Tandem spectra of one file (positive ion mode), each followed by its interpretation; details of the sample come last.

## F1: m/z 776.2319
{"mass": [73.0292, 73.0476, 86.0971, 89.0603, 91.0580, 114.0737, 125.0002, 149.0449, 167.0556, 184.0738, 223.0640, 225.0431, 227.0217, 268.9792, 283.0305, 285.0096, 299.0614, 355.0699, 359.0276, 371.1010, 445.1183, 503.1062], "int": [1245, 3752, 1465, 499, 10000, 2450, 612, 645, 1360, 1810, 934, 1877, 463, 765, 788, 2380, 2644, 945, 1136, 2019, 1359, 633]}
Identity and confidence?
Likely siloxane background ion. (p = 0.95). RT = 837 s

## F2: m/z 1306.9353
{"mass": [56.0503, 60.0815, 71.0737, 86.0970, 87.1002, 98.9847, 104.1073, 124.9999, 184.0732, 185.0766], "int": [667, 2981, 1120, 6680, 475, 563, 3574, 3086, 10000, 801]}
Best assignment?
Fragments with one fitting formula: 104.1073 C5H14NO+, 86.0970 C5H12N+, 60.0815 C3H10N+, 56.0503 C3H6N+. Possible markers: 104.1073 (choline). Formula: undetermined. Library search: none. RT = 774 s

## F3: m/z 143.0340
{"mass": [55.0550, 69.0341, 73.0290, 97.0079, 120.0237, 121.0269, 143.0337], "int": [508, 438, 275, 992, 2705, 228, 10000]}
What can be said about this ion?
Neutral losses: C2H2O3 to 69.0341. Fragments with one fitting formula: 73.0290 C3H5O2+, 69.0341 C4H5O+, 55.0550 C4H7+. Formula: undetermined. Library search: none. RT = 345 s

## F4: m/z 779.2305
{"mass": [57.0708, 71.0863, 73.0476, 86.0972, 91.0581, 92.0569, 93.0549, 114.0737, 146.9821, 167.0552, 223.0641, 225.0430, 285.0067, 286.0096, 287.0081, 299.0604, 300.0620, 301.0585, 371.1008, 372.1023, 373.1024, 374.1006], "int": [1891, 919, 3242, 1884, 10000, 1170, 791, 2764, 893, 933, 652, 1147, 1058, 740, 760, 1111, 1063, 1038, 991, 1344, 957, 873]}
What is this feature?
Fragments with one fitting formula: 93.0549 C3H9O3+, 86.0972 C5H12N+, 71.0863 C5H11+, 57.0708 C4H9+. Formula: undetermined. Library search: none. RT = 851 s

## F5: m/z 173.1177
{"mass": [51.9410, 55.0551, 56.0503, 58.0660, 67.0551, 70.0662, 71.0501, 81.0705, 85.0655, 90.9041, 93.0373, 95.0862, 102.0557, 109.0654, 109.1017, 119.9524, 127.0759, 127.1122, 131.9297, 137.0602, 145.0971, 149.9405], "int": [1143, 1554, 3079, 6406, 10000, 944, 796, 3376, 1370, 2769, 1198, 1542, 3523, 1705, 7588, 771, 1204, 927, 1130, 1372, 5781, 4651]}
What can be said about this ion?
Neutral losses: C2H6O to 127.0759, CH2O2 + H2O to 109.1017. Likely formula C9H16O3 ([M+H]+, ion C9H17O3+). Much of the strong signal is not assigned to this ion. RT = 142 s

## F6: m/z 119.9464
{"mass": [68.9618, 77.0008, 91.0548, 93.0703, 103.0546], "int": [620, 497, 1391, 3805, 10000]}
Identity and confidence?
Formula: undetermined. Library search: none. RT = 217 s

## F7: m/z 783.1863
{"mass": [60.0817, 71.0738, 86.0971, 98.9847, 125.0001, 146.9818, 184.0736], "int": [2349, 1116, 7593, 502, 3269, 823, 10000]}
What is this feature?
Fragments with one fitting formula: 86.0971 C5H12N+, 60.0817 C3H10N+. Formula: undetermined. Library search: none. RT = 857 s

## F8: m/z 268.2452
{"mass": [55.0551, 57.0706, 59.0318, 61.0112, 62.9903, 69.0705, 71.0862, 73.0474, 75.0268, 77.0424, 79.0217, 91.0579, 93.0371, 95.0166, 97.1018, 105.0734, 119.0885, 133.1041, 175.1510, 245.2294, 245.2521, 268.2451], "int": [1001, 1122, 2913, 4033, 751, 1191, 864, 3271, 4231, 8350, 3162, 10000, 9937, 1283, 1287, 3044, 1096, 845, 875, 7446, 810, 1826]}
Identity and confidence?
Fragments with one fitting formula: 57.0706 C4H9+, 55.0551 C4H7+. Formula: undetermined. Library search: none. RT = 221 s

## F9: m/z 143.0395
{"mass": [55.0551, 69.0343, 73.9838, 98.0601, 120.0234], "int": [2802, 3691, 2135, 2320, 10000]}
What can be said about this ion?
Fragments with one fitting formula: 69.0343 C4H5O+, 55.0551 C4H7+. Formula: undetermined. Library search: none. RT = 639 s

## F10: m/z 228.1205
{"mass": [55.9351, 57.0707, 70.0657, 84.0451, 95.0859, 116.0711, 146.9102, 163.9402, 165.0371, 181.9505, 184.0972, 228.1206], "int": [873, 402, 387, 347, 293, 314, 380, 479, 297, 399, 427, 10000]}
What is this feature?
Ion formula C9H19NNaO4+; adduct and structure open. This ion alone may not settle the call. RT = 267 s

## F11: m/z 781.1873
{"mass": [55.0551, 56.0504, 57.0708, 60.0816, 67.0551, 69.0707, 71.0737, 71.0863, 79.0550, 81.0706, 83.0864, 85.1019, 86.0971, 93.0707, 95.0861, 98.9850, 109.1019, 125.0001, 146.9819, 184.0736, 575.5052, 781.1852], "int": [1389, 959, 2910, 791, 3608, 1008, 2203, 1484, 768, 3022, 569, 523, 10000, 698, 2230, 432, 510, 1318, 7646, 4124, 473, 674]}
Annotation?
Fragments with one fitting formula: 95.0861 C7H11+, 86.0971 C5H12N+, 81.0706 C6H9+, 71.0863 C5H11+, 69.0707 C5H9+, 67.0551 C5H7+, 57.0708 C4H9+, 55.0551 C4H7+. Formula: undetermined. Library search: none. RT = 842 s

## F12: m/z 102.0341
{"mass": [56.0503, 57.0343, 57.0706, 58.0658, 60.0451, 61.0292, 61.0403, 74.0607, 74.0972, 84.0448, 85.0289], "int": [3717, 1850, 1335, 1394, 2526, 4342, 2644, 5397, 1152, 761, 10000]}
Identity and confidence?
Formula: undetermined. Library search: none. RT = 678 s

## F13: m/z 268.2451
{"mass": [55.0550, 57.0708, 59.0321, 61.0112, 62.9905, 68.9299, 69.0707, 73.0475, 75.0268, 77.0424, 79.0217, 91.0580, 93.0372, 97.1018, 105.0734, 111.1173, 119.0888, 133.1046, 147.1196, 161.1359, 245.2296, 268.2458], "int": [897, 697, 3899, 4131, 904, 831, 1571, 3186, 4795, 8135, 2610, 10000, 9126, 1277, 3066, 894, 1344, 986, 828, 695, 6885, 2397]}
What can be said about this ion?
Fragments with one fitting formula: 57.0708 C4H9+, 55.0550 C4H7+. Formula: undetermined. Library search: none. RT = 161 s

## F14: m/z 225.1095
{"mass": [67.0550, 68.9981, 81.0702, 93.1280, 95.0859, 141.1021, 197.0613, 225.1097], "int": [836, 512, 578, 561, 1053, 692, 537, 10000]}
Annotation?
Likely formula C10H18O4 ([M+Na]+, ion C10H18NaO4+). (p = 0.82). RT = 306 s.
Possible structures for C10H18O4 [M+Na]+ (probability): Sebacic acid, O=C(O)CCCCCCCCC(=O)O, p=48%; COC(=O)CCCCCCCC(=O)O, p=4%; none of these, p=48%

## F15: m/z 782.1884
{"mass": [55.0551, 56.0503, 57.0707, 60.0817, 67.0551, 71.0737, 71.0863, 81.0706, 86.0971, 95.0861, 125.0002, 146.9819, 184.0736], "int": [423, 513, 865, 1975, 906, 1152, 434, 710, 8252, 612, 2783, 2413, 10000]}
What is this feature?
Fragments with one fitting formula: 95.0861 C7H11+, 86.0971 C5H12N+, 81.0706 C6H9+, 67.0551 C5H7+, 60.0817 C3H10N+, 57.0707 C4H9+, 56.0503 C3H6N+. Formula: undetermined. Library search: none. RT = 846 s

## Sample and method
Organism or sample type: Mus musculus
Instrument: Q Exactive
Preparation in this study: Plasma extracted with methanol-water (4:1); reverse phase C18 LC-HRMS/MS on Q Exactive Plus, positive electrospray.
Run details: strain: C57Bl/6j; health: healthy; extract: methanol-water (4:1); method: C18 positive, Q Exactive Plus; treatment: control diet; material: blood plasma
Study: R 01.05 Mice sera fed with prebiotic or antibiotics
